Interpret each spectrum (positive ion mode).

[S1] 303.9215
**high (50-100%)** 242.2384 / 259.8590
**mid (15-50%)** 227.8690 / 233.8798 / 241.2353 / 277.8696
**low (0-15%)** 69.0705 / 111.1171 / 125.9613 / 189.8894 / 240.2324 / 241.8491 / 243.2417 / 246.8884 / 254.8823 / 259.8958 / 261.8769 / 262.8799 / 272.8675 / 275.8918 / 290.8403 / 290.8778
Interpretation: Likely inorganic or metal-containing ion. (p = 0.80). Observed at 27 s.

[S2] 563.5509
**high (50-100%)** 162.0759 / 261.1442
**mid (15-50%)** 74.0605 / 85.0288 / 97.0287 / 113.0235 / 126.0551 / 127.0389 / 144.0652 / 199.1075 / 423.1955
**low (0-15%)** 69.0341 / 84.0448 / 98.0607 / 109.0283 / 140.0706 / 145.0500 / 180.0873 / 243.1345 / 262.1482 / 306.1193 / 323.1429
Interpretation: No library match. No confident formula. By mass alone: 145.0500 C6H9O4+, 140.0706 C7H10NO2+, 127.0389 C6H7O3+, 126.0551 C6H8NO2+, 113.0235 C5H5O3+, 97.0287 C5H5O2+, 85.0288 C4H5O2+, 84.0448 C4H6NO+, 74.0605 C3H8NO+, 69.0341 C4H5O+. Observed at 35 s.

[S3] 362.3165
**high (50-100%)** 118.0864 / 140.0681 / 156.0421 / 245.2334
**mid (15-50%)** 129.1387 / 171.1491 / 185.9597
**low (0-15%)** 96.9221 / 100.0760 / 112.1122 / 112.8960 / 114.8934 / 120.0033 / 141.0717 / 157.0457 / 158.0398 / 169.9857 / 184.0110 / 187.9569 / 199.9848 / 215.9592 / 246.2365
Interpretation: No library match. No confident formula. By mass alone: 129.1387 C7H17N2+, 118.0864 C5H12NO2+, 112.1122 C7H14N+, 100.0760 C5H10NO+. Observed at 45 s.

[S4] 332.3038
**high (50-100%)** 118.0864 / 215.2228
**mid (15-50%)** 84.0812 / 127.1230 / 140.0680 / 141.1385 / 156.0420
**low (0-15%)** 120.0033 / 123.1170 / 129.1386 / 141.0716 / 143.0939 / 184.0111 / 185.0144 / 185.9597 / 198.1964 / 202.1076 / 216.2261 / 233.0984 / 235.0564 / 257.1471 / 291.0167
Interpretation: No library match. No confident formula. By mass alone: 141.1385 C8H17N2+, 129.1386 C7H17N2+, 127.1230 C7H15N2+, 118.0864 C5H12NO2+, 84.0812 C5H10N+. Often a marker: 84.0812 (lysine or pipecolate immonium); isomers are possible. Observed at 46 s.

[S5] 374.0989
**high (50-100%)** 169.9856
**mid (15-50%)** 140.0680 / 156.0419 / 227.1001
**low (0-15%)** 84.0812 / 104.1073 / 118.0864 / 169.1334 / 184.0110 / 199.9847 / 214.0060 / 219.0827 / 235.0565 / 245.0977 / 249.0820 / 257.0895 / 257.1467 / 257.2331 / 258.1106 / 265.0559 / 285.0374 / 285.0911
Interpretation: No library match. No confident formula. By mass alone: 118.0864 C5H12NO2+, 104.1073 C5H14NO+. Observed at 47 s.

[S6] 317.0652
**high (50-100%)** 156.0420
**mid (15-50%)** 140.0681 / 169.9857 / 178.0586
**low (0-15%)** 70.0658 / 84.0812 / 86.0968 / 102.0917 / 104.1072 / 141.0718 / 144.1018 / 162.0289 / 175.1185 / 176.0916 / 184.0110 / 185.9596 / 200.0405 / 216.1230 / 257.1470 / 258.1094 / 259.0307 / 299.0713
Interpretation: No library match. No confident formula. By mass alone: 104.1072 C5H14NO+, 102.0917 C5H12NO+, 84.0812 C5H10N+, 70.0658 C4H8N+. Observed at 47 s.

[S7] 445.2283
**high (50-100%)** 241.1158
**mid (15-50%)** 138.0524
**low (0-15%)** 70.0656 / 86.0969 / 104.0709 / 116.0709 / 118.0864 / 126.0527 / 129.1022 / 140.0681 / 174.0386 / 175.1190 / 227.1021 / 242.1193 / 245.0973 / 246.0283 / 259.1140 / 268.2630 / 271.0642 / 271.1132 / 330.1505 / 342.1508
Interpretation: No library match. No confident formula. By mass alone: 118.0864 C5H12NO2+, 116.0709 C5H10NO2+. Observed at 49 s.

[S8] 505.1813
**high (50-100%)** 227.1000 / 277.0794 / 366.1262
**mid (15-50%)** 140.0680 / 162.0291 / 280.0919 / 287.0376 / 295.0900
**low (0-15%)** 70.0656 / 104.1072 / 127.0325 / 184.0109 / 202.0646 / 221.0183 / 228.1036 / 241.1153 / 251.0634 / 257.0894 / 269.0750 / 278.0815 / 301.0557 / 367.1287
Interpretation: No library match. No confident formula. By mass alone: 104.1072 C5H14NO+, 70.0656 C4H8N+. Observed at 49 s.

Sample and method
Source: Bathymodiolus puteoserpentis
MS platform: Q Exactive
Preparation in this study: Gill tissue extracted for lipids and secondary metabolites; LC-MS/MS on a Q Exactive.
Sample metadata: material: gill tissue
Study: Bathymodiolus comp
